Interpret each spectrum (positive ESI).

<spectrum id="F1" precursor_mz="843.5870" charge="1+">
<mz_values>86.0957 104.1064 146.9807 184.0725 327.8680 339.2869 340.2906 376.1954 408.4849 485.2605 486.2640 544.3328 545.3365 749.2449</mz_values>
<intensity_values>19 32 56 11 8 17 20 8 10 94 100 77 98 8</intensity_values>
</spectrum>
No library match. Formula: undetermined. Fragments with one fitting formula: 104.1064 C5H14NO+, 86.0957 C5H12N+. Often a marker: 104.1064 (choline); isomers are possible. Eluted at 232 s. CE 27.

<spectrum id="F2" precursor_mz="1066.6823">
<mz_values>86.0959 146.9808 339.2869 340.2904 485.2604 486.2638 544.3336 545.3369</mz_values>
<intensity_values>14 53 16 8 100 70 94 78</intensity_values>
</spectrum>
Ion formula C52H104N2NaO14P2+; adduct and structure open. What was isolated is the M+1 isotope of that ion. Confidence 0.93. Eluted at 201 s. CE 27.

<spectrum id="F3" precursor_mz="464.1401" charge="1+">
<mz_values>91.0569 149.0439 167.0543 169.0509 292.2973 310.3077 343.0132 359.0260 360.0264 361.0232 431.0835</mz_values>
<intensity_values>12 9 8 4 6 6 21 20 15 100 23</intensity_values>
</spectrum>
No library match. Formula: undetermined. Eluted at 269 s. CE 27.

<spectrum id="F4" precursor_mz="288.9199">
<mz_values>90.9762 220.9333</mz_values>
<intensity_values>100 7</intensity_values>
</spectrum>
Reads as inorganic or metal-containing ion. A better scan would help confirm this. Confidence 0.78. Eluted at 275 s. CE 27.

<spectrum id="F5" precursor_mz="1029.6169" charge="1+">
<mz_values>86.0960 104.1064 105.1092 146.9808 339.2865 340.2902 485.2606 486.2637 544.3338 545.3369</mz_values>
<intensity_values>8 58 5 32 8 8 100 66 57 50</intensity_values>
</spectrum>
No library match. Formula: undetermined. Fragments with one fitting formula: 104.1064 C5H14NO+, 86.0960 C5H12N+. Often a marker: 104.1064 (choline); isomers are possible. Eluted at 218 s. CE 27.

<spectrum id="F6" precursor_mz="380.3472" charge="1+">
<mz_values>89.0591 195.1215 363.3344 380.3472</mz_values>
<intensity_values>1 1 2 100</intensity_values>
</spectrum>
Ion formula C22H47NNaO2+; adduct and structure open. Another ion of the same compound would help confirm this. Eluted at 262 s. CE 27.

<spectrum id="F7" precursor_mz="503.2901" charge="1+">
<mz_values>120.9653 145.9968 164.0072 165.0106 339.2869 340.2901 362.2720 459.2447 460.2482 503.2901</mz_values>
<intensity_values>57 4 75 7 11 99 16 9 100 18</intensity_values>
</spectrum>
Tentative composition C23H46NNaO7P+. What was isolated is the M+1 isotope of that ion. Eluted at 203 s. CE 27.

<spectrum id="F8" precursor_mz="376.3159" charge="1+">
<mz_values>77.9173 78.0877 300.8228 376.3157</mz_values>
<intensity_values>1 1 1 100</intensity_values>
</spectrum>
Tentative composition C22H43NNaO2+. Another ion of the same compound would help confirm this. Eluted at 250 s. CE 27.

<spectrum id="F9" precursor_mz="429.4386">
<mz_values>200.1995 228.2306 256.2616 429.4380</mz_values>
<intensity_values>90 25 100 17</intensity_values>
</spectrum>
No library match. Tentative formulas, best first: C26H57N2O2+ (64% of fragment height). Eluted at 254 s. CE 27.

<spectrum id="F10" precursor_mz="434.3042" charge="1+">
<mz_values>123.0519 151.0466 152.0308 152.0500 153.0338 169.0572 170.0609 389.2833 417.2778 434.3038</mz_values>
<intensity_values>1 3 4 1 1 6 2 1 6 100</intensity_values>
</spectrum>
A weak lead: FA 18:1 amide of glutamine, C23H42N2O4, [M+Na]+. What was isolated is the M+1 isotope of that ion. Confidence 0.67. Eluted at 214 s. CE 27.

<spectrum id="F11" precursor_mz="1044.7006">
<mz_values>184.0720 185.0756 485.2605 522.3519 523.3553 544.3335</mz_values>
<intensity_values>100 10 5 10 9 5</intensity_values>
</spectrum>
Ion formula C52H105N2O14P2+; adduct and structure open. What was isolated is the M+1 isotope of that ion. Confidence 0.93. Eluted at 210 s. CE 27.

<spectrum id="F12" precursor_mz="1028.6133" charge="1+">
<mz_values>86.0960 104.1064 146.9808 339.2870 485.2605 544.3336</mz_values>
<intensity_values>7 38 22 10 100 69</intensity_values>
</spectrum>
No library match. Formula: undetermined. Fragments with one fitting formula: 104.1064 C5H14NO+, 86.0960 C5H12N+. Often a marker: 104.1064 (choline); isomers are possible. Eluted at 218 s. CE 27.

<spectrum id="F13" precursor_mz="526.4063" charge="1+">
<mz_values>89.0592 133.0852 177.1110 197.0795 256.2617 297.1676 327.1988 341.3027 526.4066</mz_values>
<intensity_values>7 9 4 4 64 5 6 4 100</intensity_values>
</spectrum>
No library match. Tentative formulas, best first: C30H56NO6+ (85% of fragment height); C28H57NNaO6+ (97% of fragment height). Top candidate: [M+H]+ of C30H55NO6. Under C30H56NO6+: peaks explained: 341.3027 C21H41O3+, 297.1676 C16H25O5+, 256.2617 C16H34NO+, 197.0795 C10H13O4+. Eluted at 242 s. CE 27.

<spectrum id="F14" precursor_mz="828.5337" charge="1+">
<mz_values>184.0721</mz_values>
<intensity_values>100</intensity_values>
<ann>"C5H15NO4P+"</ann>
</spectrum>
Probably PC 36:5;O3, C44H78NO11P, as [M+H]+. Confidence 0.77. Eluted at 236 s. CE 27.

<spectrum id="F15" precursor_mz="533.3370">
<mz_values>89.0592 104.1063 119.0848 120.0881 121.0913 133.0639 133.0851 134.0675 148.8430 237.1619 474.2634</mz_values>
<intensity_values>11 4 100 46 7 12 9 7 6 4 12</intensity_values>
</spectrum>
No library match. Formula: undetermined. Fragments with one fitting formula: 119.0848 C9H11+, 89.0592 C4H9O2+. The spectrum may be mixed. Eluted at 254 s. CE 27.

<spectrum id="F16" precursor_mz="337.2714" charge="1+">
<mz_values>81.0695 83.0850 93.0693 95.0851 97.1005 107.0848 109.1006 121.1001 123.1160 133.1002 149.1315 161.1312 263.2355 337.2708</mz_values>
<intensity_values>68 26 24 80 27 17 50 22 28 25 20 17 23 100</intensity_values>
<ann>"C6H9+" "C6H11+" "C7H9+" "C7H11+" "C7H13+" "C8H11+" "C8H13+" "C9H13+" "C9H15+" "C10H13+" "C11H17+ loss of C10H20O3" "C12H17+ loss of C9H20O3" "C18H31O+ loss of C3H6O2" "precursor"</ann>
</spectrum>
C21H37O3+; most likely C21H38O4 as [M+H-H2O]+. No structure assigned. Confidence 0.86. Eluted at 261 s. CE 27.

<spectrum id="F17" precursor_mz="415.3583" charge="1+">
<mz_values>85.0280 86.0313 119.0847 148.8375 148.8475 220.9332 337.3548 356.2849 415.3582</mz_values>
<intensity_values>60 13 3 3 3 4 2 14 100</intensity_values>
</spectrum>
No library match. Formula: undetermined. Losses from the precursor: C3H9N to 356.2849. Fragments with one fitting formula: 119.0847 C9H11+, 85.0280 C4H5O2+. Eluted at 243 s. CE 27.

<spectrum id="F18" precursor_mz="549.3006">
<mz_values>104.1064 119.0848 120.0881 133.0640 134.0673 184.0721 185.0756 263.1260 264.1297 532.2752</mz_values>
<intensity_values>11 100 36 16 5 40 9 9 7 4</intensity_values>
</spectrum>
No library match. Formula: undetermined. Fragments with one fitting formula: 119.0848 C9H11+, 104.1064 C5H14NO+. Eluted at 246 s. CE 27.

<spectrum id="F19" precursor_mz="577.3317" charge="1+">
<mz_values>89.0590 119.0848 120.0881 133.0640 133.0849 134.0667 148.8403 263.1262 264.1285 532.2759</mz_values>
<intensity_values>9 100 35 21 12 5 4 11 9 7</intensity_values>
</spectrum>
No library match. Formula: undetermined. Fragments with one fitting formula: 119.0848 C9H11+, 89.0590 C4H9O2+. Eluted at 250 s. CE 27.

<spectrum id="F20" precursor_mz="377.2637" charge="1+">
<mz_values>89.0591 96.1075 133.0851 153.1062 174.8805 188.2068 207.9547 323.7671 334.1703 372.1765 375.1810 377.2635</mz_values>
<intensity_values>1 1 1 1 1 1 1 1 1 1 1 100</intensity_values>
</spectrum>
Tentative composition C21H38NaO4+. Another ion of the same compound would help confirm this. Eluted at 264 s. CE 27.

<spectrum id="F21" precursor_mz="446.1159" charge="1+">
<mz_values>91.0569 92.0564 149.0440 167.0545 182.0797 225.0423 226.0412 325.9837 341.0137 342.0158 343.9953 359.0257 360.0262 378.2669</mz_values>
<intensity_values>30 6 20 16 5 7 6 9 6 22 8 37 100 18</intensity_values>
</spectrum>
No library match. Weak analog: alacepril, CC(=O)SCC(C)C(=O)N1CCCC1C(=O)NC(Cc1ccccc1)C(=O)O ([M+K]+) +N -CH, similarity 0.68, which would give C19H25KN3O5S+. Formula: undetermined. Eluted at 274 s. CE 27.

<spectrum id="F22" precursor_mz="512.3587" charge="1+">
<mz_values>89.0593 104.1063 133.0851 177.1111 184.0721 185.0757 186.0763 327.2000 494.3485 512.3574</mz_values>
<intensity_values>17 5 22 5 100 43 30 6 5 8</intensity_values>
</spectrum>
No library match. Formula: undetermined. Fragments with one fitting formula: 104.1063 C5H14NO+, 89.0593 C4H9O2+. Often a marker: 89.0593 (polyethylene glycol unit); isomers are possible. Eluted at 236 s. CE 27.

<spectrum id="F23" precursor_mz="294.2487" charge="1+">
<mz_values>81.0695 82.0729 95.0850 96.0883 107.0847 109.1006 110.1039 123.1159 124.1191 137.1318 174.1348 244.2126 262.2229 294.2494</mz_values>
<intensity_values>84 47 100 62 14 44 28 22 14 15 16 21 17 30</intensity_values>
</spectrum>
C19H33O2+; most likely C19H32O2 as [M+H]+. No structure assigned. What was isolated is the M+1 isotope of that ion. Confidence 0.75. Eluted at 280 s. CE 27.

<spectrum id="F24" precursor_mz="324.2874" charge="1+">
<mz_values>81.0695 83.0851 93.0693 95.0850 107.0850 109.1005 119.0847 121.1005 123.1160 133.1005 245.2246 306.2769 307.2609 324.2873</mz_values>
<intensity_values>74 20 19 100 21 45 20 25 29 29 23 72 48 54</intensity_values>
<ann>"C6H9+" "C6H11+" "C7H9+" "C7H11+" "C8H11+" "C8H13+" "C9H11+" "C9H13+" "C9H15+" "C10H13+ loss of C10H25NO2" "C18H29+ loss of C2H9NO2" "C20H36NO+ loss of H2O" "C20H35O2+ loss of NH3" "precursor"</ann>
</spectrum>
C20H38NO2+; most likely C20H37NO2 as [M+H]+. No structure assigned. Confidence 0.97. Eluted at 227 s. CE 27.

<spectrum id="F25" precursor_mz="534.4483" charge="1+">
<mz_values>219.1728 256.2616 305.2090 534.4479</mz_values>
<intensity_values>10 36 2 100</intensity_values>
<ann>"C15H23O+" "C16H34NO+" "C19H29O3+" "precursor"</ann>
</spectrum>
Tentative composition C33H60NO4+. Confidence 0.86. Eluted at 271 s. CE 27.
Chance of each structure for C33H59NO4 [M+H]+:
  CCCCCCCCCCCCN(CCO)CCOC(=O)CCc1cc(C(C)(C)C)c(O)c(C(C)(C)C)c1 (in silico): 0.10
  none of these: 0.90

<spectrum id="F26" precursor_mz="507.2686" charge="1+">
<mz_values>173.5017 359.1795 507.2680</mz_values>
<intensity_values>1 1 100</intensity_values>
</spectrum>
Ion formula C29H40NaO6+; adduct and structure open. Another ion of the same compound would help confirm this. Eluted at 238 s. CE 27.

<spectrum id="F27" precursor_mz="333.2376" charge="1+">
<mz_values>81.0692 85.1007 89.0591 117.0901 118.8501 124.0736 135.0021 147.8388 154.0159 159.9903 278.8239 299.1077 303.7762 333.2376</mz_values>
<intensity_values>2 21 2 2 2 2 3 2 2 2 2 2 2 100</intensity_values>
<ann>"C6H9+" "C6H13+" "" "C6H13O2+" "" "" "" "" "" "" "" "" "" "precursor"</ann>
</spectrum>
C19H34NaO3+; most likely C19H34O3 as [M+Na]+. No structure assigned. Another ion of the same compound would help confirm this. Confidence 0.72. Eluted at 252 s. CE 27.

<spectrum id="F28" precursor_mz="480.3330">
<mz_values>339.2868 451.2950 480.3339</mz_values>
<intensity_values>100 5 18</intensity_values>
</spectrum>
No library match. Tentative formulas, best first: C27H46NO6+ (88% of fragment height). Top candidate: [M+H]+ of C27H45NO6. The spectrum may be mixed. Eluted at 237 s. CE 27.

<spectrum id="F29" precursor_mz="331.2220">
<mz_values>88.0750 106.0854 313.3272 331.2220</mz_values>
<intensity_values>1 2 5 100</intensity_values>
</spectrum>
Tentative composition C19H32NaO3+. Another ion of the same compound would help confirm this. Eluted at 212 s. CE 27.

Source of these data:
Organism or sample type: Helicoverpa armigera
Mass spectrometer: Thermo Fusion Tribrid Orbitrap
Study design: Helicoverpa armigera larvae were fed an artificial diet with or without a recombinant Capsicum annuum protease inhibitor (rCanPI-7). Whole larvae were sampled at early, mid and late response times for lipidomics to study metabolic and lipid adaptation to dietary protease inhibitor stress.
Material: whole larvae
Treatment: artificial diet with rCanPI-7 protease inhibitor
Time: early response (0.5-6 h)
Medium: artificial diet
Method: positive mode
Title: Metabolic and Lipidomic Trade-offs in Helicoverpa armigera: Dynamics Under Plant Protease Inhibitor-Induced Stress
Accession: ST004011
